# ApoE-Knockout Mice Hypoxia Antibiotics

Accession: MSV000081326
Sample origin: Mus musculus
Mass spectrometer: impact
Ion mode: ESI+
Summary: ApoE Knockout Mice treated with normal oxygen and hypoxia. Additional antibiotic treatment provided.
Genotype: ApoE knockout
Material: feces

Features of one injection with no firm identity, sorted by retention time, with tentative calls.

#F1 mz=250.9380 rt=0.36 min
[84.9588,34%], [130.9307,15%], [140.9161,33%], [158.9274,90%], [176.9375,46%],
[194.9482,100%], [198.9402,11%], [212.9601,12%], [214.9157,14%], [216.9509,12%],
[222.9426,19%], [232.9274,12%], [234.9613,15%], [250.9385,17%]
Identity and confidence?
Likely inorganic or metal-containing ion. Confidence 0.80.

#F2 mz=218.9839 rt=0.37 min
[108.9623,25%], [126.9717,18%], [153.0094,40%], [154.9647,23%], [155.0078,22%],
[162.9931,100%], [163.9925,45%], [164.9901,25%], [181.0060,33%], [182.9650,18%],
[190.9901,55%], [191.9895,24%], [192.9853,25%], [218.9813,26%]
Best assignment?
Ion formula probably C11H4ClO3+. Much of the strong signal is not assigned to this ion.

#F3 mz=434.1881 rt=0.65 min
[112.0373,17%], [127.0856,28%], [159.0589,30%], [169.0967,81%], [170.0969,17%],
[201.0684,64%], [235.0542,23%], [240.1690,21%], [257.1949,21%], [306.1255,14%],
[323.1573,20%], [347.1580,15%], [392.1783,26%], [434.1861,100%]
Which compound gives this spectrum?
Ion formula probably C17H32N5O4S2+. Confidence 0.53.
Peak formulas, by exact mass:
  127.0856 = C6H11N2O+
  159.0589 = C6H11N2OS+
  169.0967 = C8H13N2O2+
  240.1690 = C12H22N3O2+
  306.1255 = C15H20N3O2S+
  434.1861 = C17H32N5O4S2+ precursor

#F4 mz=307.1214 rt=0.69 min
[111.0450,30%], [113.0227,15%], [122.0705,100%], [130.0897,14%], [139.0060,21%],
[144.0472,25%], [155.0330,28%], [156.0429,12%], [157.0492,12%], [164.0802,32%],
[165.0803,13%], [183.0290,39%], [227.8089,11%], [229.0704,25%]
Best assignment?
C14H19N4O2S+; most likely C14H18N4O2S as [M+H]+. No structure assigned. This scan alone may not settle the call. Confidence 0.72.
Ranked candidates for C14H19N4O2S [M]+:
  CC(=O)OCCc1sc[n+](Cc2cnc(C)nc2N)c1C, p=0.07
  CC(=O)Nc1ccc(C[n+]2csc(CCO)c2C)c(N)n1, p=0.06
  none of these, p=0.87
Peak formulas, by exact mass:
  122.0705 = C6H8N3+
  139.0060 = C4H3N4S+
  144.0472 = C6H10NOS+
  156.0429 = C10H6NO+
  157.0492 = C8H5N4+
  164.0802 = C8H10N3O+
  165.0803 = C4H13N4OS+
  229.0704 = C11H9N4O2+ loss of C3H10S

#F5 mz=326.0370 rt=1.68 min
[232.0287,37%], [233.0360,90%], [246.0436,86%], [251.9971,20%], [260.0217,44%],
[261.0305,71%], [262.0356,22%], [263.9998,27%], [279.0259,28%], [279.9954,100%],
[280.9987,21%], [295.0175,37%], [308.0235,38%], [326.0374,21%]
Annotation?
[M+H]+ of C11H11N5O3S2, probably Urothion, CSc1c(C(O)CO)sc2nc3nc(N)[nH]c(=O)c3nc12. Confidence 0.76.
Ranked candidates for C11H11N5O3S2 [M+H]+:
  Urothion, CSc1c(C(O)CO)sc2nc3nc(N)[nH]c(=O)c3nc12, p=0.76
  none of these, p=0.24
Peak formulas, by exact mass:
  246.0436 = C10H8N5OS+ loss of CH4O2S
  260.0217 = C10H6N5O2S+ loss of CH6OS
  261.0305 = C10H7N5O2S+•
  263.9998 = C9H6N5OS2+ from *c1sc2nc3nc(N)[nH]c(=O)c3nc2c1SC
  279.9954 = C9H6N5O2S2+ loss of C2H6O
  295.0175 = C10H9N5O2S2+•
  326.0374 = C11H12N5O3S2+ precursor

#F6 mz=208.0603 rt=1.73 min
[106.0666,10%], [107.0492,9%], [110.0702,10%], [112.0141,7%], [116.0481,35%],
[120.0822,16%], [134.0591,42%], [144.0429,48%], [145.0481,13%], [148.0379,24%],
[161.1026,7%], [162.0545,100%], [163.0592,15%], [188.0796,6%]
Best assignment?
Ion formula C10H10NO4+; adduct and structure open. This scan alone may not settle the call. Confidence 0.98.
Ranked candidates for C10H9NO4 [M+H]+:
  JS-1, O=C(O)C1Cc2cc(O)c(O)cc2C=N1, p=0.07
  2-methyl-5,6-dioxo-1,3-dihydroindole-2-carboxylic acid, CC1(C(=O)O)CC2=CC(=O)C(=O)C=C2N1, p=0.04
  none of these, p=0.89
Peak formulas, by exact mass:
  107.0492 = C7H7O+
  116.0481 = C8H6N+ loss of C2H4O4
  134.0591 = C8H8NO+ loss of C2H2O3
  144.0429 = C9H6NO+ loss of CH2O2 + H2O
  148.0379 = C8H6NO2+ loss of C2H4O2
  162.0545 = C9H8NO2+ loss of CH2O2

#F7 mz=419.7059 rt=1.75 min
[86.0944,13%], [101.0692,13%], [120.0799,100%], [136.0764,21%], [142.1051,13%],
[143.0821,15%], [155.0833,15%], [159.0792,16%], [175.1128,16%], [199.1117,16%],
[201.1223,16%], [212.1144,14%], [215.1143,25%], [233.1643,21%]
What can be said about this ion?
By mass alone: 120.0799 C8H10N+.

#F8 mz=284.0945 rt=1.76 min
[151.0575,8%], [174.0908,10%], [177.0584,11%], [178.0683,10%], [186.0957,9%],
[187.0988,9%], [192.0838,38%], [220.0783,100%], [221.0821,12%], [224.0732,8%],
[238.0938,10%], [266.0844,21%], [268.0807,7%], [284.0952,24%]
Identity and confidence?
C13H18NO4S+; most likely C13H17NO4S as [M+H]+. No structure assigned. Confidence 0.87.
Peak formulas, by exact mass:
  151.0575 = C9H11S+
  174.0908 = C11H12NO+
  178.0683 = C10H12NS+
  192.0838 = C11H14NS+ loss of C2H4O4
  220.0783 = C12H14NOS+ loss of CH2O2 + H2O
  224.0732 = C11H14NO2S+ loss of C2H4O2
  266.0844 = C13H16NO3S+ loss of H2O
  284.0952 = C13H18NO4S+ precursor

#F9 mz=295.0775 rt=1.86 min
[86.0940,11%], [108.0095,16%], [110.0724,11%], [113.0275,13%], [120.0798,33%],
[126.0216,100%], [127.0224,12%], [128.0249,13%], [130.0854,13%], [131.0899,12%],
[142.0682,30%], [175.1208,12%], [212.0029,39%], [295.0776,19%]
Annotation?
C10H19N2O4S2+; most likely C10H18N2O4S2 as [M+H]+. No structure assigned. This scan alone may not settle the call. Confidence 0.75.
Ranked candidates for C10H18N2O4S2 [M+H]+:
  CCC(C)C1=NC(C(=O)NCCS(=O)(=O)O)CS1, p=0.34
  none of these, p=0.66
Peak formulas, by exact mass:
  120.0798 = C8H10N+
  126.0216 = C2H8NO3S+
  130.0854 = C6H12NO2+
  142.0682 = C7H12NS+
  212.0029 = C5H10NO4S2+ loss of C5H9N
  295.0776 = C10H19N2O4S2+ precursor

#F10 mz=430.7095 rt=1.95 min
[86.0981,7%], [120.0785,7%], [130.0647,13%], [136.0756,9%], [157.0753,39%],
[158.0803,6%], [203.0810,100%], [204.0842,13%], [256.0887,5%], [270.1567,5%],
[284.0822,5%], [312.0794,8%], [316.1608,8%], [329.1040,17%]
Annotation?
By mass alone: 157.0753 C10H9N2+, 136.0756 C8H10NO+, 130.0647 C9H8N+.

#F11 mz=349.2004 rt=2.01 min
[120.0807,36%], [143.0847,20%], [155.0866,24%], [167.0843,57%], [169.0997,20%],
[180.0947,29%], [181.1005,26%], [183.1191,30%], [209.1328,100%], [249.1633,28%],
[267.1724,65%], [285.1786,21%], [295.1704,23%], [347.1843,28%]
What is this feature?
By mass alone: 169.0997 C13H13+, 143.0847 C11H11+, 120.0807 C8H10N+.

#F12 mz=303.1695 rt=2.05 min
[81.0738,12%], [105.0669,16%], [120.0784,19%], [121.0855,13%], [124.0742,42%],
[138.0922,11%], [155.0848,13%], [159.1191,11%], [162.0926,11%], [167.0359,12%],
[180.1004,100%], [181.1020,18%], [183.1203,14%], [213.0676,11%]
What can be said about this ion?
C17H23N2O3+; most likely C17H22N2O3 as [M+H]+. No structure assigned. Confidence 0.78.
Peak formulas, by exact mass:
  121.0855 = C5H13O3+
  124.0742 = C7H10NO+
  155.0848 = C12H11+
  180.1004 = C10H14NO2+

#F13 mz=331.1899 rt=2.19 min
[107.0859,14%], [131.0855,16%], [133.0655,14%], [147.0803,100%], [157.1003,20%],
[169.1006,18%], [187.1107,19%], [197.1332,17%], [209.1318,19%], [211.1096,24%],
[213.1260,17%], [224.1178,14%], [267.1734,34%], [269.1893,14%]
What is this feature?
C20H27O4+; most likely C20H26O4 as [M+H]+. No structure assigned. Confidence 0.77.
Peak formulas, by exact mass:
  107.0859 = C8H11+
  131.0855 = C10H11+
  147.0803 = C10H11O+
  157.1003 = C12H13+
  169.1006 = C13H13+
  187.1107 = C13H15O+
  209.1318 = C16H17+
  213.1260 = C15H17O+
  224.1178 = C16H16O+•
  267.1734 = C19H23O+ loss of CH2O2 + H2O
  269.1893 = C19H25O+ loss of CH2O3

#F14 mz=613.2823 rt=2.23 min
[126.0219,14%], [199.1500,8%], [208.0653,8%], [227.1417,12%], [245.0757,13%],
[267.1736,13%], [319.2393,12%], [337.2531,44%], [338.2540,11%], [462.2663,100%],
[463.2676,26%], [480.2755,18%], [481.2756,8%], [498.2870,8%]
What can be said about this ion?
Tentatively 3-Sulfocholyltaurine, CC(CCC(=O)NCCS(=O)(=O)O)C1CCC2C3C(O)CC4CC(OS(=O)(=O)O)CCC4(C)C3CC(O)C12C or a related isomer (C26H45NO10S2, [M+NH4]+). Confidence 0.52.
Ranked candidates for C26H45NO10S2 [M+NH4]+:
  3-Sulfocholyltaurine, CC(CCC(=O)NCCS(=O)(=O)O)C1CCC2C3C(O)CC4CC(OS(=O)(=O)O)CCC4(C)C3CC(O)C12C, p=0.27
  CC(CCC(=O)NCCS(=O)(=O)O)C1CCC2C3C(OS(=O)(=O)O)CC4CC(O)CCC4(C)C3CC(O)C12C, p=0.14
  CC(CCC(=O)NCCS(=O)(=O)O)C1CCC2C3C(O)CC4CC(O)CCC4(C)C3CC(OS(=O)(=O)O)C12C (in silico), p=0.03
  none of these, p=0.56
Peak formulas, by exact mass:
  126.0219 = C2H8NO3S+
  199.1500 = C12H23S+
  227.1417 = C16H19O+
  319.2393 = C16H35N2O2S+
  337.2531 = C21H37OS+
  462.2663 = C22H40NO9+
  481.2756 = C22H45N2O5S2+

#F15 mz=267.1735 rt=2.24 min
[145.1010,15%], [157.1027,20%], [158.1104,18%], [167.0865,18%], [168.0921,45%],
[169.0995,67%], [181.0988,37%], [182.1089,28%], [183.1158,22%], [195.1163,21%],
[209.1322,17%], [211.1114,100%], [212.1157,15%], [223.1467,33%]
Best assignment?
Ion formula probably C19H23O+. Confidence 0.84.
Ranked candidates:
  Methyltrienolone, CC1(O)CCC2C3CCC4=CC(=O)CCC4=C3C=CC21C as [M+H-H2O]+, p=0.28
  Cc1ccc2c(c1)CC=C1C2CCC2(C)C(=O)CCC12 as [M+H]+, p=0.08
  Cc1ccc2c(c1)CCC1C2=CCC2(C)C(=O)CCC12 as [M+H]+, p=0.05
  none of these, p=0.59
Peak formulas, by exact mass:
  145.1010 = C11H13+
  168.0921 = C13H12+•
  169.0995 = C13H13+ loss of C6H10O
  182.1089 = C14H14+•
  183.1158 = C14H15+ loss of C5H8O
  195.1163 = C15H15+ loss of C4H8O
  209.1322 = C16H17+ loss of C3H6O
  211.1114 = C15H15O+ loss of C4H8
  223.1467 = C17H19+ loss of C2H4O

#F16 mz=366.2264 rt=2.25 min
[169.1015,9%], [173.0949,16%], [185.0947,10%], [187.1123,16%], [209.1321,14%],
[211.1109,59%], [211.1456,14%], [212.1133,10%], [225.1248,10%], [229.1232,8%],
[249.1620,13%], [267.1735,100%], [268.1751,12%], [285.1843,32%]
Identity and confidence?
Ion formula probably C20H32NO5+. This scan alone may not settle the call. Confidence 0.84.
Peak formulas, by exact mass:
  173.0949 = C12H13O+
  185.0947 = C13H13O+
  249.1620 = C19H21+
  267.1735 = C19H23O+ loss of CH9NO4
  285.1843 = C19H25O2+ loss of CH7NO3

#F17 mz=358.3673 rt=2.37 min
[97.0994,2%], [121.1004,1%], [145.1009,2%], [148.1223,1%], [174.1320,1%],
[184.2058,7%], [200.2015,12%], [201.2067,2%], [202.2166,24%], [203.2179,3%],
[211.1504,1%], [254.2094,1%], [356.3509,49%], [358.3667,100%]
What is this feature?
C22H48NO2+; most likely C22H48NO2 as [M]+. No structure assigned.

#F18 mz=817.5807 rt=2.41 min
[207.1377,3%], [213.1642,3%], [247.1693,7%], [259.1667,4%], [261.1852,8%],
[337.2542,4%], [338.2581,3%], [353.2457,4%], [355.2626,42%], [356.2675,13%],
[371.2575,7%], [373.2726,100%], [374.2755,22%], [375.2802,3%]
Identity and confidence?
Ion formula C48H81O10+; adduct and structure open. This scan alone may not settle the call. Confidence 0.98.
Ranked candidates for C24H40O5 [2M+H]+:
  Muricholic acid, CC(CCC(=O)O)C1CCC2C3C(O)C(O)C4CC(O)CCC4(C)C3CCC12C, p=0.30
  CC(CCC(=O)O)C1CCC2C3C(O)CC4CC(O)CCC4(C)C3C(O)CC12C, p=0.07
  none of these, p=0.63
Peak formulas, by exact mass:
  353.2457 = C24H33O2+
  355.2626 = C24H35O2+
  371.2575 = C24H35O3+
  373.2726 = C24H37O3+

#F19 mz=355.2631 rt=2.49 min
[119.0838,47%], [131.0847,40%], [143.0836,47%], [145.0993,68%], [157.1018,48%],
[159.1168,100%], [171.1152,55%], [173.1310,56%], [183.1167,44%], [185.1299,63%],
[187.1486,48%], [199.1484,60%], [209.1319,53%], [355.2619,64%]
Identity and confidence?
Ion formula C24H35O2+; adduct and structure open. Possibly formed in the source.

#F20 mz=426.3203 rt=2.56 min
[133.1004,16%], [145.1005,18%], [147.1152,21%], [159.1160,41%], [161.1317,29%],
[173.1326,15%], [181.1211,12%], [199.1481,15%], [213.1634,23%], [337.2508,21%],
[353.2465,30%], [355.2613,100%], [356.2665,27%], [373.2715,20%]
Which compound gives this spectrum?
[M+NH4]+ of C24H40O5, probably Muricholic acid, CC(CCC(=O)O)C1CCC2C3C(O)C(O)C4CC(O)CCC4(C)C3CCC12C. Likely class: Steroids and steroid derivatives. Confidence 0.71.
Ranked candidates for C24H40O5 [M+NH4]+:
  Muricholic acid, CC(CCC(=O)O)C1CCC2C3C(O)C(O)C4CC(O)CCC4(C)C3CCC12C, p=0.71
  CC(CCC(=O)O)C1CCC2C3C(O)CC4CC(O)CCC4(C)C3C(O)CC12C, p=0.05
  none of these, p=0.24
Peak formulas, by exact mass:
  133.1004 = C10H13+
  145.1005 = C11H13+
  159.1160 = C12H15+
  161.1317 = C12H17+
  173.1326 = C13H17+
  181.1211 = C11H17O2+
  199.1481 = C15H19+
  213.1634 = C16H21+
  337.2508 = C24H33O+ loss of H11NO4
  355.2613 = C24H35O2+ loss of H9NO3
  373.2715 = C24H37O3+ loss of 2 H2O + NH3

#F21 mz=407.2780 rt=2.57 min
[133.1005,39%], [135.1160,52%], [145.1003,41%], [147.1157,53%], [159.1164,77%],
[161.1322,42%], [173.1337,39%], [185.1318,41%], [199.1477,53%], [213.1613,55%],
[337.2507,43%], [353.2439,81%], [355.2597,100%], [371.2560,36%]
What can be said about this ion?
Ion formula C24H39O5+; adduct and structure open.

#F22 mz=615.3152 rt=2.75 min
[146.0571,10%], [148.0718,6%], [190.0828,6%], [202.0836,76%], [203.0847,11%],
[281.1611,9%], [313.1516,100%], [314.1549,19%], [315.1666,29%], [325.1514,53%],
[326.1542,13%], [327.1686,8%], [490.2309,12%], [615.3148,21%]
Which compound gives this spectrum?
Tentatively Urobilinogen, CCC1=C(C)C(Cc2[nH]c(Cc3[nH]c(CC4NC(=O)C(C)=C4CC)c(C)c3CCC(=O)O)c(CCC(=O)O)c2C)NC1=O (C33H44N4O6, [M+Na]+). Likely class: Tetrapyrroles and derivatives. Confidence 0.56.
Ranked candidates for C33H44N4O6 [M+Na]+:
  Urobilinogen, CCC1=C(C)C(Cc2[nH]c(Cc3[nH]c(CC4NC(=O)C(C)=C4CC)c(C)c3CCC(=O)O)c(CCC(=O)O)c2C)NC1=O, p=0.56
  CCC1=C(C)C(Cc2[nH]c(Cc3[nH]c(CC4NC(=O)C(CC)=C4C)c(C)c3CCC(=O)O)c(CCC(=O)O)c2C)NC1=O, p=0.16
  none of these, p=0.28
Peak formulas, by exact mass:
  146.0571 = C7H9NNaO+
  190.0828 = C9H13NNaO2+
  202.0836 = C10H13NNaO2+
  281.1611 = C16H22N2NaO+
  313.1516 = C16H22N2NaO3+
  315.1666 = C16H24N2NaO3+
  325.1514 = C17H22N2NaO3+
  327.1686 = C19H23N2O3+

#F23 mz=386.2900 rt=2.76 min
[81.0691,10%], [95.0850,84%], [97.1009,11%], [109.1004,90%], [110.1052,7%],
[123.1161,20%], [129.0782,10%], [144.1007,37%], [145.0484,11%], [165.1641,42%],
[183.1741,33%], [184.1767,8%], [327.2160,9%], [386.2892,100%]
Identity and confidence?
C21H40NO5+; most likely C21H39NO5 as [M+H]+. No structure assigned. Confidence 0.83.
Peak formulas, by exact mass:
  81.0691 = C6H9+
  95.0850 = C7H11+
  97.1009 = C7H13+
  109.1004 = C8H13+
  123.1161 = C9H15+
  144.1007 = C7H14NO2+
  145.0484 = C6H9O4+
  183.1741 = C12H23O+
  327.2160 = C18H31O5+ loss of C3H9N
  386.2892 = C21H40NO5+ precursor

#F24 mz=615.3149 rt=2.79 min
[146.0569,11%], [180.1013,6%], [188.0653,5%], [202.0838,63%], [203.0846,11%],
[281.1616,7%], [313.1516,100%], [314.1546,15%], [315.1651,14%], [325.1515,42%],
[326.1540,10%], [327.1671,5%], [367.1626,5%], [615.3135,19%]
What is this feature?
Tentatively Urobilinogen, CCC1=C(C)C(Cc2[nH]c(Cc3[nH]c(CC4NC(=O)C(C)=C4CC)c(C)c3CCC(=O)O)c(CCC(=O)O)c2C)NC1=O (C33H44N4O6, [M+Na]+). Confidence 0.56.
Ranked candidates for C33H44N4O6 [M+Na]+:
  Urobilinogen, CCC1=C(C)C(Cc2[nH]c(Cc3[nH]c(CC4NC(=O)C(C)=C4CC)c(C)c3CCC(=O)O)c(CCC(=O)O)c2C)NC1=O, p=0.56
  CCC1=C(C)C(Cc2[nH]c(Cc3[nH]c(CC4NC(=O)C(CC)=C4C)c(C)c3CCC(=O)O)c(CCC(=O)O)c2C)NC1=O, p=0.16
  none of these, p=0.28
Peak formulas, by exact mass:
  146.0569 = C7H9NNaO+
  180.1013 = C10H14NO2+
  188.0653 = C6H10N3O4+
  281.1616 = C16H22N2NaO+
  313.1516 = C16H22N2NaO3+
  315.1651 = C13H23N4O5+
  325.1515 = C17H22N2NaO3+
  327.1671 = C17H24N2NaO3+
  615.3135 = C33H44N4NaO6+ precursor

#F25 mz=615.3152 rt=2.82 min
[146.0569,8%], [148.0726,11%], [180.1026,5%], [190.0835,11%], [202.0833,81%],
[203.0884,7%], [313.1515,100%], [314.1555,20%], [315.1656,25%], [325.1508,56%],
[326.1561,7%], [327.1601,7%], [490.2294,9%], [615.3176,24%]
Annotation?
Tentatively Urobilinogen, CCC1=C(C)C(Cc2[nH]c(Cc3[nH]c(CC4NC(=O)C(C)=C4CC)c(C)c3CCC(=O)O)c(CCC(=O)O)c2C)NC1=O (C33H44N4O6, [M+Na]+). Likely class: Tetrapyrroles and derivatives. Confidence 0.55.
Ranked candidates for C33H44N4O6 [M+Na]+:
  Urobilinogen, CCC1=C(C)C(Cc2[nH]c(Cc3[nH]c(CC4NC(=O)C(C)=C4CC)c(C)c3CCC(=O)O)c(CCC(=O)O)c2C)NC1=O, p=0.55
  CCC1=C(C)C(Cc2[nH]c(Cc3[nH]c(CC4NC(=O)C(CC)=C4C)c(C)c3CCC(=O)O)c(CCC(=O)O)c2C)NC1=O, p=0.16
  none of these, p=0.29
Peak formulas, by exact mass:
  146.0569 = C7H9NNaO+
  148.0726 = C7H11NNaO+
  190.0835 = C9H13NNaO2+
  202.0833 = C10H13NNaO2+
  313.1515 = C16H22N2NaO3+
  325.1508 = C17H22N2NaO3+
  490.2294 = C26H33N3NaO5+
  615.3176 = C33H44N4NaO6+ precursor

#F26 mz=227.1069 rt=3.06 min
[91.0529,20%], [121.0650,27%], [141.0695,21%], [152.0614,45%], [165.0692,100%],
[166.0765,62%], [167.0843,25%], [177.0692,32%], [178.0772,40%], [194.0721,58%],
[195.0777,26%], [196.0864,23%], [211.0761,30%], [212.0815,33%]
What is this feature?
Tentatively Pinosylvin methyl ether, COc1cc(O)cc(C=Cc2ccccc2)c1 (C15H14O2, [M+H]+). Confidence 0.62.
Ranked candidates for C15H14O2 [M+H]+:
  Pinosylvin methyl ether, COc1cc(O)cc(C=Cc2ccccc2)c1, p=0.62
  5-methoxy-2-[(E)-2-phenylethenyl]phenol, COc1ccc(C=Cc2ccccc2)c(O)c1, p=0.06
  none of these, p=0.32
Peak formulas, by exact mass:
  91.0529 = C7H7+
  121.0650 = C8H9O+
  141.0695 = C11H9+ loss of C4H6O2
  152.0614 = C12H8+•
  165.0692 = C13H9+ loss of C2H6O2
  166.0765 = C13H10+•
  167.0843 = C13H11+ loss of C2H4O2
  177.0692 = C14H9+ loss of CH6O2
  178.0772 = C14H10+•
  194.0721 = C14H10O+•
  196.0864 = C14H12O+•
  212.0815 = C14H12O2+•

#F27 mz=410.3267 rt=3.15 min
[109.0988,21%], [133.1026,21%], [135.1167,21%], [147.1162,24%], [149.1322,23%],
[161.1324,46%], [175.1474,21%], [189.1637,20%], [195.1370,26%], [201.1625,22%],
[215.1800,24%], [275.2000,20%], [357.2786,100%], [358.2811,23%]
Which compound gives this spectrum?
Ion formula C24H44NO4+; adduct and structure open. Confidence 0.99.
Ranked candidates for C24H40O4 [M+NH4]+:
  Hyodeoxycholic acid, CC(CCC(=O)O)C1CCC2C3CC(O)C4CC(O)CCC4(C)C3CCC12C, p=0.28
  Deoxycholic acid, CC(CCC(=O)O)C1CCC2C3CCC4CC(O)CCC4(C)C3CC(O)C12C, p=0.04
  none of these, p=0.68
Peak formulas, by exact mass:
  135.1167 = C10H15+
  147.1162 = C11H15+
  149.1322 = C11H17+
  161.1324 = C12H17+
  175.1474 = C13H19+
  189.1637 = C14H21+
  195.1370 = C12H19O2+
  201.1625 = C15H21+
  357.2786 = C24H37O2+ loss of 2 H2O + NH3

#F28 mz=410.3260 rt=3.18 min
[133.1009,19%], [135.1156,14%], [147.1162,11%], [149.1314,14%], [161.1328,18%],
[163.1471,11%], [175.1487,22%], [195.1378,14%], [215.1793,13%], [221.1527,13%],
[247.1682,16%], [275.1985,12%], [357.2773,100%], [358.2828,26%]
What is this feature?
C24H44NO4+; most likely C24H40O4 as [M+NH4]+. No structure assigned. Confidence 0.82.
Ranked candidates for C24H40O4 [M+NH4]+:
  Hyodeoxycholic acid, CC(CCC(=O)O)C1CCC2C3CC(O)C4CC(O)CCC4(C)C3CCC12C, p=0.28
  Deoxycholic acid, CC(CCC(=O)O)C1CCC2C3CCC4CC(O)CCC4(C)C3CC(O)C12C, p=0.06
  3beta,4beta-Dihydroxy-5beta-cholan-24-oic acid, CC(CCC(=O)O)C1CCC2C3CCC4C(O)C(O)CCC4(C)C3CCC12C, p=0.03
  none of these, p=0.63
Peak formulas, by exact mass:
  133.1009 = C10H13+
  135.1156 = C10H15+
  147.1162 = C11H15+
  149.1314 = C11H17+
  163.1471 = C12H19+
  195.1378 = C12H19O2+
  215.1793 = C16H23+
  221.1527 = C14H21O2+
  357.2773 = C24H37O2+ loss of 2 H2O + NH3

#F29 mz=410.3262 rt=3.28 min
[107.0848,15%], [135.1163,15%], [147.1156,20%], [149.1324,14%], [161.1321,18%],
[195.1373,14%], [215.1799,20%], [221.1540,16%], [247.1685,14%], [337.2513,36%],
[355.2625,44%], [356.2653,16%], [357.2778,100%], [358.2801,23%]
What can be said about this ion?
[M+NH4]+ of C24H40O4; probably Deoxycholic acid, CC(CCC(=O)O)C1CCC2C3CCC4CC(O)CCC4(C)C3CC(O)C12C or a near isomer. Confidence 0.90.
Ranked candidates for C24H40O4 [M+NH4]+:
  Deoxycholic acid, CC(CCC(=O)O)C1CCC2C3CCC4CC(O)CCC4(C)C3CC(O)C12C, p=0.15
  Hyodeoxycholic acid, CC(CCC(=O)O)C1CCC2C3CC(O)C4CC(O)CCC4(C)C3CCC12C, p=0.11
  ChenoDeoxyCholic acid, CC(CCC(=O)O)C1CCC2C3C(O)CC4CC(O)CCC4(C)C3CCC12C, p=0.07
  CC1CCC2(C)C(C1)CC(O)C1C3CCC(C(C)CCC(=O)O)C3C(O)CC12, p=0.06
  CC(CCC(=O)O)C1CCC2C3CCC4CC(O)CCC4(C)C3C(O)CC12C, p=0.04
  none of these, p=0.57
Peak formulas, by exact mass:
  107.0848 = C8H11+
  135.1163 = C10H15+
  147.1156 = C11H15+
  149.1324 = C11H17+
  161.1321 = C12H17+
  195.1373 = C12H19O2+
  357.2778 = C24H37O2+ loss of 2 H2O + NH3
